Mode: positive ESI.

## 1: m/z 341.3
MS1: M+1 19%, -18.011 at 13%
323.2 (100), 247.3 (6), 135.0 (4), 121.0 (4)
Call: Tentative composition C23H33O2+. The call may need more than this one scan. Retention time: 82.2 min. CE 35.

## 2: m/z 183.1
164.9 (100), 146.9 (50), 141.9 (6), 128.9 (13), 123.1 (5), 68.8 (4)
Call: Tentative composition C6H15O6+. The call may need more than this one scan. Retention time: 82.2 min. CE 35.

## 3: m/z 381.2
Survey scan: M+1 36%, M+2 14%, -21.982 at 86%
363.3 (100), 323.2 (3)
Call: Tentative composition C25H33O3+. The call may need more than this one scan. Retention time: 82.4 min. CE 35.

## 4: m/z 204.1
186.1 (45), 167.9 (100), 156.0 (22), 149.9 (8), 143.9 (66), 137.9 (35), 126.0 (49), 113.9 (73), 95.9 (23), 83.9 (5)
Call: Tentative composition C8H14NO5+. The call may need more than this one scan. Retention time: 82.4 min. CE 35.

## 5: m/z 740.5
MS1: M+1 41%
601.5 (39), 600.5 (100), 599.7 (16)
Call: Tentative composition C41H75NO8P+. The call may need more than this one scan. Retention time: 82.5 min. CE 35.

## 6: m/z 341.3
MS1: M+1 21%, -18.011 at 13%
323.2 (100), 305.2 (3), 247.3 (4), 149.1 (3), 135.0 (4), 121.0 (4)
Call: Tentative composition C23H33O2+. The call may need more than this one scan. Retention time: 82.6 min. CE 35.

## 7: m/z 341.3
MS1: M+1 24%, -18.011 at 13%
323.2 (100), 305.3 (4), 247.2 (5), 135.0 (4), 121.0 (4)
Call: Tentative composition C23H33O2+. The call may need more than this one scan. Retention time: 82.6 min. CE 35.

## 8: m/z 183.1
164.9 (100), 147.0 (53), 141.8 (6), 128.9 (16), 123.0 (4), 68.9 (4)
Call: Tentative composition C6H15O6+. The call may need more than this one scan. Retention time: 82.7 min. CE 35.

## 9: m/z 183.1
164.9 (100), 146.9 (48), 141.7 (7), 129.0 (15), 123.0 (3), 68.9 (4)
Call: Tentative composition C6H15O6+. The call may need more than this one scan. Retention time: 82.7 min. CE 35.

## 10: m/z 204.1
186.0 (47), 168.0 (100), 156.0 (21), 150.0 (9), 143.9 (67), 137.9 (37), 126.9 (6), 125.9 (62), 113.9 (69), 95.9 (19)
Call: Tentative composition C8H14NO5+. The call may need more than this one scan. Retention time: 82.9 min. CE 35.

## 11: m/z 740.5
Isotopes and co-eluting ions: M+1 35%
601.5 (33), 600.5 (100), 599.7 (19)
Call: Tentative composition C41H75NO8P+. The call may need more than this one scan. Retention time: 82.9 min. CE 35.

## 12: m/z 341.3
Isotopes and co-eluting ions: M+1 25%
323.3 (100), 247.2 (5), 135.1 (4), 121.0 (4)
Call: Tentative composition C23H33O2+. The call may need more than this one scan. Retention time: 83.1 min. CE 35.

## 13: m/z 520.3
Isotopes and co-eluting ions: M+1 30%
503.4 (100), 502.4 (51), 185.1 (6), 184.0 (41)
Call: Tentative composition C26H51NO7P+. The call may need more than this one scan. Retention time: 83.2 min. CE 35.

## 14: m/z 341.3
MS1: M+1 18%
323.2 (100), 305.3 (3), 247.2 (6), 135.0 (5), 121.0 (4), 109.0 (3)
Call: Tentative composition C23H33O2+. The call may need more than this one scan. Retention time: 83.2 min. CE 35.

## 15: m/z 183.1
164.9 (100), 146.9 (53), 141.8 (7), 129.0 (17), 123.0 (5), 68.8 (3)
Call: Tentative composition C6H15O6+. The call may need more than this one scan. Retention time: 83.2 min. CE 35.

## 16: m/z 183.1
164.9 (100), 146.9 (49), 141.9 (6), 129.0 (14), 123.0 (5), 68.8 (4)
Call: Tentative composition C6H15O6+. The call may need more than this one scan. Retention time: 83.3 min. CE 35.

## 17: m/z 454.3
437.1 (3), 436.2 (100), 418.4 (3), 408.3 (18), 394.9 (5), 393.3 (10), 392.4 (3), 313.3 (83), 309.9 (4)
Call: Tentative composition C21H45NO7P+. The call may need more than this one scan. Retention time: 83.6 min. CE 35.

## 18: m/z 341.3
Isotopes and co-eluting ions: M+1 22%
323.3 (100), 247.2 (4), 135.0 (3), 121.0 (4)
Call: Tentative composition C23H33O2+. The call may need more than this one scan. Retention time: 83.7 min. CE 35.

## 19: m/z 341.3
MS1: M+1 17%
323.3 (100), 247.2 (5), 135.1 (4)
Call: Tentative composition C23H33O2+. The call may need more than this one scan. Retention time: 83.8 min. CE 35.

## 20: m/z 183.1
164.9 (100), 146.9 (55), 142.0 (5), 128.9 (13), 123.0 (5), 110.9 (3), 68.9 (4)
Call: Tentative composition C6H15O6+. The call may need more than this one scan. Retention time: 83.9 min. CE 35.

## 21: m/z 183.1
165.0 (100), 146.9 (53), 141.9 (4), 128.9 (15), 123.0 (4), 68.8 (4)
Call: Tentative composition C6H15O6+. The call may need more than this one scan. Retention time: 83.9 min. CE 35.

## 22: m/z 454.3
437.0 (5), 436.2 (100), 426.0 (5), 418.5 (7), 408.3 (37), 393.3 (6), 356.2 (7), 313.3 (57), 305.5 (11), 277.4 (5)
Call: Tentative composition C21H45NO7P+. The call may need more than this one scan. Retention time: 84.1 min. CE 35.

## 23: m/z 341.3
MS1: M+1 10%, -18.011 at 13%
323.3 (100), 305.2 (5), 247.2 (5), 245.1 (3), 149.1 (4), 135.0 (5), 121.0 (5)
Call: Tentative composition C23H33O2+. The call may need more than this one scan. Retention time: 84.1 min. CE 35.

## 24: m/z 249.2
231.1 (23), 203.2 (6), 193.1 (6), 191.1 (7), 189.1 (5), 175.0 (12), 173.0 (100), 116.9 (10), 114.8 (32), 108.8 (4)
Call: Tentative composition C13H29O4+. The call may need more than this one scan. Retention time: 84.2 min. CE 35.

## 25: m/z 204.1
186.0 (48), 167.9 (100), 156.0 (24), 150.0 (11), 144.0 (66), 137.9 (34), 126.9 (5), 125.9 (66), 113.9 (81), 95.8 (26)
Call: Tentative composition C8H14NO5+. The call may need more than this one scan. Retention time: 84.2 min. CE 35.

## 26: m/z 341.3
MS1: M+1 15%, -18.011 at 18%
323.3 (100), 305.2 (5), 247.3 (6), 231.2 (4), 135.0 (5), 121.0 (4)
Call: Tentative composition C23H33O2+. The call may need more than this one scan. Retention time: 84.2 min. CE 35.

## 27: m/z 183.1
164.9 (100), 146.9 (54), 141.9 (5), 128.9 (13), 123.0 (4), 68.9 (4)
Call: Tentative composition C6H15O6+. The call may need more than this one scan. Retention time: 84.3 min. CE 35.

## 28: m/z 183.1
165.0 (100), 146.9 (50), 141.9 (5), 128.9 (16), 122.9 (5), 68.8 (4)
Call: Tentative composition C6H15O6+. The call may need more than this one scan. Retention time: 84.4 min. CE 35.

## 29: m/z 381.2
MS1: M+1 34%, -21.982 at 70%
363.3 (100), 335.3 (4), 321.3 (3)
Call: Tentative composition C25H33O3+. The call may need more than this one scan. Retention time: 84.5 min. CE 35.

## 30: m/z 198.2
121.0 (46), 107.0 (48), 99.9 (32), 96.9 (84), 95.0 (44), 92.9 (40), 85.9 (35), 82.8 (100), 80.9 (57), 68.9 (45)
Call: Tentative composition C12H24NO+. The call may need more than this one scan. Retention time: 84.5 min. CE 35.

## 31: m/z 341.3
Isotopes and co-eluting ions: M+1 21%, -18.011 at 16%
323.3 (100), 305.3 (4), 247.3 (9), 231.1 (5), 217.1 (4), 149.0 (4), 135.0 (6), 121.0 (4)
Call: Tentative composition C23H33O2+. The call may need more than this one scan. Retention time: 84.6 min. CE 35.

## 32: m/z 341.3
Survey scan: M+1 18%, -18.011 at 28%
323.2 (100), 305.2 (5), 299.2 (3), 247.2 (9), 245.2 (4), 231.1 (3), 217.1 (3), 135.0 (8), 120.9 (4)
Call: Tentative composition C23H33O2+. The call may need more than this one scan. Retention time: 84.7 min. CE 35.

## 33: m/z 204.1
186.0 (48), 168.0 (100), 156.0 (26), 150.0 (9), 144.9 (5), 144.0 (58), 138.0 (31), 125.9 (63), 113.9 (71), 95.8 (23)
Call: Tentative composition C8H14NO5+. The call may need more than this one scan. Retention time: 84.7 min. CE 35.

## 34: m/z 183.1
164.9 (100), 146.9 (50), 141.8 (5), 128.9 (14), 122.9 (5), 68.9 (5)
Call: Tentative composition C6H15O6+. The call may need more than this one scan. Retention time: 84.8 min. CE 35.

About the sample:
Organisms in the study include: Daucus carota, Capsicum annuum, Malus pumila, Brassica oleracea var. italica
MS platform: LTQ-FT (Thermo Fisher Scientific)
Sample: isolate: KDRI2022_SE62_KP001; organism: Malus pumila; tissue: fruit
Project: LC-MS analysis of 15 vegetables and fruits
